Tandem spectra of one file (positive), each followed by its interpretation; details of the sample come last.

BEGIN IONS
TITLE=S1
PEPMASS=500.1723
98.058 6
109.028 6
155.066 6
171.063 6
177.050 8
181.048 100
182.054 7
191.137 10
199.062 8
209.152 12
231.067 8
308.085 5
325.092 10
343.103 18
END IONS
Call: Tentative composition C22H30NO12+. This scan alone may not settle the call. Retention time: 3.0 min.

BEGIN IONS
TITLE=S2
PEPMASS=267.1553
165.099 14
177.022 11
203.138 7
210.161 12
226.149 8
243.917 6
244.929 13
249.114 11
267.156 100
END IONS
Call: Tentative composition C13H24NaO4+. This scan alone may not settle the call. Retention time: 3.0 min.

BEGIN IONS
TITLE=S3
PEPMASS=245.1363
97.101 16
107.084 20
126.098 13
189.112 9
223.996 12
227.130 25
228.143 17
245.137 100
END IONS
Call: Tentative composition C12H21O5+. This scan alone may not settle the call. Retention time: 3.2 min.

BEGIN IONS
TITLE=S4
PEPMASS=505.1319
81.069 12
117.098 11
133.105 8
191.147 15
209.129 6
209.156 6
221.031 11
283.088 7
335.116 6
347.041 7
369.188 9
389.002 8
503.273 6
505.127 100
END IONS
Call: Tentative composition C22H26NaO12+. This scan alone may not settle the call. Retention time: 3.0 min.

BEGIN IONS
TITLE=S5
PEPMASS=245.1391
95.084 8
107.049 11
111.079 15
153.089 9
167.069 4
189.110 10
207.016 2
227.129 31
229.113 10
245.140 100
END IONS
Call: The ion is C12H21O5+. This scan alone may not settle the call. Estimated probability 0.90. Retention time: 3.2 min.
Peak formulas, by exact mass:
107.049: C7H7O+
111.079: C7H11O+
227.129: C12H19O4+
245.140: C12H21O5+ (precursor)

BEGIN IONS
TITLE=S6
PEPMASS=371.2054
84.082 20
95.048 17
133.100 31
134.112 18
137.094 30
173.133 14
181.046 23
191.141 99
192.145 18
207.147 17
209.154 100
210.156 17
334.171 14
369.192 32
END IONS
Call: Mass differences fit C6H10O5 to 209.154, C6H12O6 to 191.141. Small ions: 173.133 C13H17+, 84.082 C5H10N+. Retention time: 3.2 min.

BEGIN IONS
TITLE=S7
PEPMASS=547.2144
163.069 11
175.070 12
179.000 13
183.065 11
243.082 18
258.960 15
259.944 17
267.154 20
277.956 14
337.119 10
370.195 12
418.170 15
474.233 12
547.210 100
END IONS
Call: Tentative composition C26H36NaO11+. Another ion of the same compound would help confirm this. Retention time: 3.1 min.

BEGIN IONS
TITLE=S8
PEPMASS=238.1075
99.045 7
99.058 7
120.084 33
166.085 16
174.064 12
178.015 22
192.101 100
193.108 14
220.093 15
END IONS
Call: The ion is C12H16NO4+. This scan alone may not settle the call. Retention time: 2.9 min.

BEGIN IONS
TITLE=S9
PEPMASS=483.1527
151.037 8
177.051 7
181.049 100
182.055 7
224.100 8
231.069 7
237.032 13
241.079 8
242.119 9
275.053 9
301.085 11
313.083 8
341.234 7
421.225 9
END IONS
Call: Tentative composition C22H27O12+. Another ion of the same compound would help confirm this. Estimated probability 0.70. Retention time: 3.1 min.
Peak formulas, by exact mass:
181.049: C9H9O4+
275.053: C14H11O6+
301.085: C20H13O3+

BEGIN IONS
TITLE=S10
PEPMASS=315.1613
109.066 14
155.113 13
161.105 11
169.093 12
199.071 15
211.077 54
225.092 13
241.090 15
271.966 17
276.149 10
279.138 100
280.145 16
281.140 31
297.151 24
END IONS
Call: C19H23O4+; most likely C19H22O4 as [M+H]+. No structure assigned. This scan alone may not settle the call. Estimated probability 0.74. Retention time: 2.9 min.
Peak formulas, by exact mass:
109.066: C7H9O+
211.077: C14H11O2+
225.092: C15H13O2+
279.138: C19H19O2+
280.145: C19H20O2+•

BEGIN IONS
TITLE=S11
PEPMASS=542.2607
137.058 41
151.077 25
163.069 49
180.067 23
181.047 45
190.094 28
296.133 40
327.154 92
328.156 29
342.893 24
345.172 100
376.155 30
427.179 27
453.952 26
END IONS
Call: Tentative composition C26H40NO11+. Retention time: 3.1 min.

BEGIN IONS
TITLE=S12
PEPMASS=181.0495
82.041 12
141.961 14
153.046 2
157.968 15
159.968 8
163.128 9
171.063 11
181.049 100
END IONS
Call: Tentative composition C9H9O4+. This scan alone may not settle the call. Retention time: 3.1 min.

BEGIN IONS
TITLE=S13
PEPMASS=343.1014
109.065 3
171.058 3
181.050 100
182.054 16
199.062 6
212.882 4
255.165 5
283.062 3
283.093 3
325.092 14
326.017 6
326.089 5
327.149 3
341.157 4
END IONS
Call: The ion is C15H19O9+. This scan alone may not settle the call. Estimated probability 0.95. Retention time: 3.1 min.
Candidates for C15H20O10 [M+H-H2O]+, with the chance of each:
COc1cc(C(=O)OCC2OC(O)C(O)C(O)C2O)cc(OC)c1O (0.27)
Benzoic acid + 1O, 2MeO, O-Hex, COc1cc(C(=O)OC2OC(CO)C(O)C(O)C2O)cc(OC)c1O (0.06)
something else (0.67)
Peak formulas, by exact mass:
181.050: C9H9O4+
325.092: C15H17O8+

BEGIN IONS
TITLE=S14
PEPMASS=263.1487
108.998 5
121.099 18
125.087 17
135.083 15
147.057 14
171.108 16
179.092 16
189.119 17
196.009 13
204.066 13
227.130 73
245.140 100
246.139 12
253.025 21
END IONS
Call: The ion is C12H23O6+. This scan alone may not settle the call. Retention time: 3.2 min.

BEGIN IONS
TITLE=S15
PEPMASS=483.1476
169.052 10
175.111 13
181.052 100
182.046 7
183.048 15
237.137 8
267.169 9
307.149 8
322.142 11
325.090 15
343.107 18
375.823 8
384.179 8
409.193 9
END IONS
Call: Tentative composition C22H27O12+. Another ion of the same compound would help confirm this. Much of the strong signal is not assigned to this ion. Retention time: 3.0 min.

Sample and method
Source: Homo sapiens
MS platform: maXis
Preparation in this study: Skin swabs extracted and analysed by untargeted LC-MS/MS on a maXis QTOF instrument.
Material: skin swab
Clinical group: psoriasis
Dataset: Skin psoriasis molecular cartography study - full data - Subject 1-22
